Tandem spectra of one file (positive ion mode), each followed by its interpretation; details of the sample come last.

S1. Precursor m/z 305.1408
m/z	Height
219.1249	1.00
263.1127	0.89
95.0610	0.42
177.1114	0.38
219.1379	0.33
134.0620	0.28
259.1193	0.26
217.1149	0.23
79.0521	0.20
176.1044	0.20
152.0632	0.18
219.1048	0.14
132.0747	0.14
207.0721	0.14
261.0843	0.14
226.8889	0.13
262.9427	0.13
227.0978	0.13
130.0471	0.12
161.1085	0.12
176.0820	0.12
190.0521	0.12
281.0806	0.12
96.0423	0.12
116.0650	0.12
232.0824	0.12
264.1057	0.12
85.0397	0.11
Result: Mass differences fit C3H2O3 to 219.1379. By mass alone: 95.0610 C5H7N2+, 85.0397 C3H5N2O+. Observed at 5.1 min.

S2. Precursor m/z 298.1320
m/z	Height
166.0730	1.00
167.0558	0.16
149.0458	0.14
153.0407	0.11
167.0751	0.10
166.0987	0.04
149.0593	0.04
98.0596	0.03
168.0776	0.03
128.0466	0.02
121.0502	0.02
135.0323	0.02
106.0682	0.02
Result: Candidate ion formulas, none certain: C14H20NO6+ (score 0.66, explains 81%); C11H24NO6S+ (score 0.09, explains 89%). The first would be C14H19NO6 as [M+H]+. Under C14H20NO6+: peaks explained: 167.0558 C5H11O6+, 166.0730 C5H12NO5+, 153.0407 C4H9O6+, 149.0458 C5H9O5+. Observed at 5.2 min.

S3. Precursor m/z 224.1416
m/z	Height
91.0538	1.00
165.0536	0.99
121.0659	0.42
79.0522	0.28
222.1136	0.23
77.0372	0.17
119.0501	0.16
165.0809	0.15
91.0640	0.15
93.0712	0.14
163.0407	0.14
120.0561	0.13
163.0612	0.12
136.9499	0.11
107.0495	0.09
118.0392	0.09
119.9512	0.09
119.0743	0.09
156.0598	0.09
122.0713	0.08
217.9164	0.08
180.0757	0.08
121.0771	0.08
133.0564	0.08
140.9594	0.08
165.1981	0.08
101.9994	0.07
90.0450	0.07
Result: By mass alone: 93.0712 C7H9+. Candidate ion formulas, none certain: C11H18N3O2+ (score 0.25, explains 69%). Observed at 5.3 min.

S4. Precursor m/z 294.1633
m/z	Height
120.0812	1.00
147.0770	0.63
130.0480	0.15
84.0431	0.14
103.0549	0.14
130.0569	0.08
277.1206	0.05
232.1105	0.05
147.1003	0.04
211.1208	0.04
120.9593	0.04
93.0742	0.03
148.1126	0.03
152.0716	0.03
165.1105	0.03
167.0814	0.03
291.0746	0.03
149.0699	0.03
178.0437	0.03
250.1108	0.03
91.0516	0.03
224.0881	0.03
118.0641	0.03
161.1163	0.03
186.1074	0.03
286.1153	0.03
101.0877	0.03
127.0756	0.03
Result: Ion formula probably C18H20N3O+. This scan alone may not settle the call. Observed at 5.0 min.
Peaks:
  m/z 84.0431 C4H6NO+
  m/z 103.0549 C8H7+
  m/z 120.0812 C8H10N+
  m/z 232.1105 C17H14N+ loss of CH6N2O

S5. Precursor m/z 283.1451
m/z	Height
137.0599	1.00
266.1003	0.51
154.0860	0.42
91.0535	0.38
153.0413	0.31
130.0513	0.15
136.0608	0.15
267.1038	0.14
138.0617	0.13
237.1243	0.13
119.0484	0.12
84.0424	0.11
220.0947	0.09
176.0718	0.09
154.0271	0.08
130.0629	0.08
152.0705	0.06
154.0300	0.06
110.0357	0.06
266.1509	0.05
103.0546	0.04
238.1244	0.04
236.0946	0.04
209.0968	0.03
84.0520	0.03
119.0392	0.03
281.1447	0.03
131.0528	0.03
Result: Likely formula C17H18N2O2 ([M+H]+, ion C17H19N2O2+). Observed at 5.2 min.
Possible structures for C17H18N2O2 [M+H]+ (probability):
  Oc1ccc(CCNCc2c[nH]c3ccccc23)cc1O, p=0.10
  not listed, p=0.90
Peaks:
  m/z 91.0535 C7H7+
  m/z 103.0546 C8H7+
  m/z 119.0484 C8H7O+
  m/z 137.0599 C8H9O2+
  m/z 152.0705 C8H10NO2+
  m/z 154.0860 C8H12NO2+
  m/z 176.0718 C10H10NO2+
  m/z 238.1244 C16H16NO+ loss of CH3NO

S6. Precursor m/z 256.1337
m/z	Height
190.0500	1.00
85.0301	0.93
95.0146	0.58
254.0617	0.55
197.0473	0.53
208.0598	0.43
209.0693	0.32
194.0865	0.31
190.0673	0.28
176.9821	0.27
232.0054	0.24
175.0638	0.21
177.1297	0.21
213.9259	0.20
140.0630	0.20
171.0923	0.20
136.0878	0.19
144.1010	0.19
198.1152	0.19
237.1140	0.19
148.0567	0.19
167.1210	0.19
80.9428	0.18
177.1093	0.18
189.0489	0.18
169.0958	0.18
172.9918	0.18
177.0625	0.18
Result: Ion formula probably C16H18NO2+. This scan alone may not settle the call. Some main peaks are unassigned, so the spectrum may be mixed. Observed at 5.2 min.

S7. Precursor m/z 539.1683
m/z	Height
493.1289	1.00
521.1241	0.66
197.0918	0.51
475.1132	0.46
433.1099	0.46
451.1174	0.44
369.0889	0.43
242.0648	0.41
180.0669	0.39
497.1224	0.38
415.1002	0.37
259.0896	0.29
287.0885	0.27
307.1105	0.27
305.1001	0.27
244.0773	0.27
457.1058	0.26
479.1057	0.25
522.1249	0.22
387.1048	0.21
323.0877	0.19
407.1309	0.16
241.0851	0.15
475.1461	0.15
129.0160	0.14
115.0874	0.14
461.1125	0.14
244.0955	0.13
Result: Mass differences fit CH2O2 + H2O to 475.1461. By mass alone: 115.0874 C5H11N2O+. Candidate ion formulas, none certain: C22H27N4O12+ (score 0.25, explains 100%). Observed at 5.4 min.

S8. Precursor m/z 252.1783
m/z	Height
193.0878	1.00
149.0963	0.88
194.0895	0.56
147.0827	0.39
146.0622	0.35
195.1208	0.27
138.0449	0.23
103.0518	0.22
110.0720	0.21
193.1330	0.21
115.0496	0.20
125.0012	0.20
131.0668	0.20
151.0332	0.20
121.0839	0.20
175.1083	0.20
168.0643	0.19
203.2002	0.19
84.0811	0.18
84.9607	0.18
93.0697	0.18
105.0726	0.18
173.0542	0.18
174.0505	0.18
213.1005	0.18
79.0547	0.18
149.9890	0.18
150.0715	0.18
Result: By mass alone: 84.0811 C5H10N+. Observed at 5.1 min.
